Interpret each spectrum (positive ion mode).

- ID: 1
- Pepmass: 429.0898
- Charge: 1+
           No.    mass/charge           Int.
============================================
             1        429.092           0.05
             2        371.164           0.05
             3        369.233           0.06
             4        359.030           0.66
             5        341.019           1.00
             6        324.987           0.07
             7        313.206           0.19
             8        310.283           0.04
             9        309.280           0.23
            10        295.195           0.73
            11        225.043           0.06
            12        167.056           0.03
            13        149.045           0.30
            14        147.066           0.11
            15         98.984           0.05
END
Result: Likely siloxane background ion. (p = 0.95). It comes off at 9.5 min.

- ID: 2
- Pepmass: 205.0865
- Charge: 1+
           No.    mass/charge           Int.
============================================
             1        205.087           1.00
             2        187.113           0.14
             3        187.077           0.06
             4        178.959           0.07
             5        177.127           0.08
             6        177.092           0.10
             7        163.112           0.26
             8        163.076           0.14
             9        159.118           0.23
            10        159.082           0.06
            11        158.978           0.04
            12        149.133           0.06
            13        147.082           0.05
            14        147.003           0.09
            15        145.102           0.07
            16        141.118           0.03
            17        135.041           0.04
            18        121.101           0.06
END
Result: Tentative composition C12H13O3+. This scan alone may not settle the call. It comes off at 9.5 min.

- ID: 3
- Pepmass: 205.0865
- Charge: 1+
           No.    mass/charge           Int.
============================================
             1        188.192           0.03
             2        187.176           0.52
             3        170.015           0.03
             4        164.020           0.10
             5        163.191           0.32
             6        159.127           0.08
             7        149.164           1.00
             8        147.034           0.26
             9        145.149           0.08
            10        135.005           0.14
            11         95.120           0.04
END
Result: Tentative composition C12H13O3+. This scan alone may not settle the call. Some main peaks are unassigned, so the spectrum may be mixed. It comes off at 9.5 min.

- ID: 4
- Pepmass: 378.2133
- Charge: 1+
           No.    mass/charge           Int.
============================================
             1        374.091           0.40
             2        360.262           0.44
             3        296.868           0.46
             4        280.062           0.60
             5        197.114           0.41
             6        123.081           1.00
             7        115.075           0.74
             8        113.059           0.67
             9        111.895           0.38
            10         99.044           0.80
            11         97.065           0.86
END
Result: Tentative composition C17H32NO8+. This spectrum alone may not be enough to confirm it. (p = 0.58). It comes off at 9.5 min.
Chance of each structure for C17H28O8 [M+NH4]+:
13% C(OCC(COCC1CO1)(COCC1CO1)COCC1CO1)C1CO1
87% other
Peak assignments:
97.065: C6H9O+
99.044: C5H7O2+
113.059: C6H9O2+
115.075: C6H11O2+
123.081: C8H11O+

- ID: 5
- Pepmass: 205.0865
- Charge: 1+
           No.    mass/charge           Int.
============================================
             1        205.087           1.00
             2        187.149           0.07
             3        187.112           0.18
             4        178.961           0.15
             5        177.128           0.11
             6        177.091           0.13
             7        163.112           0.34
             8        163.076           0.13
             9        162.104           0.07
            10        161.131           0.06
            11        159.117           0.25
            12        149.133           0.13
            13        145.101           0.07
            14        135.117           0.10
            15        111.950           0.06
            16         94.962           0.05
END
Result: Tentative composition C12H13O3+. This scan alone may not settle the call. It comes off at 9.7 min.

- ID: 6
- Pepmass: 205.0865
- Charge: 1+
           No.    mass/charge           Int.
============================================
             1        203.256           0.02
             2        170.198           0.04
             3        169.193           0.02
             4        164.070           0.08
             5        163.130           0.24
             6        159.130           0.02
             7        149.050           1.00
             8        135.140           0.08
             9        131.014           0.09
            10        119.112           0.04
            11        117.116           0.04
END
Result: Tentative composition C12H13O3+. This scan alone may not settle the call. Some main peaks are unassigned, so the spectrum may be mixed. It comes off at 9.7 min.

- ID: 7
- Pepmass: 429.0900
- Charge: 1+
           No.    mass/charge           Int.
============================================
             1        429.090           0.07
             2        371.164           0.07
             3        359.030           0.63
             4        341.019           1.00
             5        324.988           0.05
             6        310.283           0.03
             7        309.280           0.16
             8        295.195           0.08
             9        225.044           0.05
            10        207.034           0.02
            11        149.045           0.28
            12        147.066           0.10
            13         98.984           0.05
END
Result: Likely siloxane background ion. (p = 0.95). It comes off at 9.9 min.

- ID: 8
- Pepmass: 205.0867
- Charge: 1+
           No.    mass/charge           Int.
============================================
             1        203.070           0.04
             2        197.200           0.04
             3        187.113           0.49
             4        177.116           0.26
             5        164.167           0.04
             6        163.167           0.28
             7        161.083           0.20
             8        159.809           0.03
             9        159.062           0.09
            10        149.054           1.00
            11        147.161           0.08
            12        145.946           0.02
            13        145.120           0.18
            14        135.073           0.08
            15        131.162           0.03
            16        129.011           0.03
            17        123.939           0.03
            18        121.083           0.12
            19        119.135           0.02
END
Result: Tentative composition C12H13O3+. This scan alone may not settle the call. Some main peaks are unassigned, so the spectrum may be mixed. It comes off at 9.9 min.

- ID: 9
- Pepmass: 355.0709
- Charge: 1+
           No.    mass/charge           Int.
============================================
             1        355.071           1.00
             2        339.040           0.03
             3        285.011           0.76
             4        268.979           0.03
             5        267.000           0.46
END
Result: Likely siloxane background ion. (p = 0.95). It comes off at 10.1 min.

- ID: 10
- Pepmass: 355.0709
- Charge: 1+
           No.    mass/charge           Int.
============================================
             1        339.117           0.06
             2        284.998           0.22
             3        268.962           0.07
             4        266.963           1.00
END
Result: Likely siloxane background ion. This scan alone may not settle the call. (p = 0.93). It comes off at 10.1 min.

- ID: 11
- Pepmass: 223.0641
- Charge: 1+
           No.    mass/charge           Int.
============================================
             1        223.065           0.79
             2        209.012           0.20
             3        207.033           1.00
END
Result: Likely siloxane background ion. This scan alone may not settle the call. (p = 0.93). It comes off at 10.1 min.

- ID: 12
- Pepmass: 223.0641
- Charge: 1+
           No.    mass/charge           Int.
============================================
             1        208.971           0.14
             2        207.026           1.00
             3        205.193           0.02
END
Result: Likely siloxane background ion. This scan alone may not settle the call. (p = 0.93). It comes off at 10.1 min.

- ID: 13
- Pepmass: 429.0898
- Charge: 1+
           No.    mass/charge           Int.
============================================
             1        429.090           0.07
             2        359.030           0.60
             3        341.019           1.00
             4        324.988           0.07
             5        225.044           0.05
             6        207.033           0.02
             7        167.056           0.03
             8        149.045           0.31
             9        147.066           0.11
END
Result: Likely siloxane background ion. (p = 0.95). It comes off at 10.1 min.

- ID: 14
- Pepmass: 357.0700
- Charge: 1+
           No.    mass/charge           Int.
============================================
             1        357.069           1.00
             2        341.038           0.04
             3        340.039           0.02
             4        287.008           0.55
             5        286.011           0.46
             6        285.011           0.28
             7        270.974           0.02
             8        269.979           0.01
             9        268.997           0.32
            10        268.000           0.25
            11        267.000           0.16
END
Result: Formula candidates: C18H14FN2O3S+, score 0.16; C15H12F3N2O5+, score 0.13. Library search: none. It comes off at 10.2 min.

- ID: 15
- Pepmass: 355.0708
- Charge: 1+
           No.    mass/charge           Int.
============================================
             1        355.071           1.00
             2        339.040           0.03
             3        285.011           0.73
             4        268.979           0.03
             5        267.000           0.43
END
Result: Likely siloxane background ion. (p = 0.95). It comes off at 10.2 min.

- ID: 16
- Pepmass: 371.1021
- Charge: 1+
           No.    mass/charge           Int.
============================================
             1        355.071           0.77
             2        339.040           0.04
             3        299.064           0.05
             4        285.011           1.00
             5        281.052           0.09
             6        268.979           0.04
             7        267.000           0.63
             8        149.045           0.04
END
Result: Likely siloxane background ion. This scan alone may not settle the call. (p = 0.92). It comes off at 10.2 min.

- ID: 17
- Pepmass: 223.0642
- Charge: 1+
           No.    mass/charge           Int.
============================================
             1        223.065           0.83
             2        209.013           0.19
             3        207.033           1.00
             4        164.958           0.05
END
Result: Likely siloxane background ion. (p = 0.95). It comes off at 10.3 min.

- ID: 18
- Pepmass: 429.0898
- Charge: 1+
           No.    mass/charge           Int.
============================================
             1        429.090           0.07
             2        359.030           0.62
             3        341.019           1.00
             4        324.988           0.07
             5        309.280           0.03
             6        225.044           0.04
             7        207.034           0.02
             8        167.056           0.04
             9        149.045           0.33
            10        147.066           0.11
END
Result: Likely siloxane background ion. (p = 0.95). It comes off at 10.3 min.

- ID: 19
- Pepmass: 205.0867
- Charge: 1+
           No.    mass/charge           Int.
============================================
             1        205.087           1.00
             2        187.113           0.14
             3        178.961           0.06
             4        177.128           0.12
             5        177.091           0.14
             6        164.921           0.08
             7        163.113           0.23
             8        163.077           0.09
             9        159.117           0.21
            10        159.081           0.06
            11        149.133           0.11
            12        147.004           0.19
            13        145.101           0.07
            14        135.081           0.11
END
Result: Tentative composition C12H13O3+. This scan alone may not settle the call. It comes off at 10.3 min.

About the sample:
MS platform: LTQ Velos ETD
Method: lipidomics LC-MS/MS positive mode
Run type: blank
Title: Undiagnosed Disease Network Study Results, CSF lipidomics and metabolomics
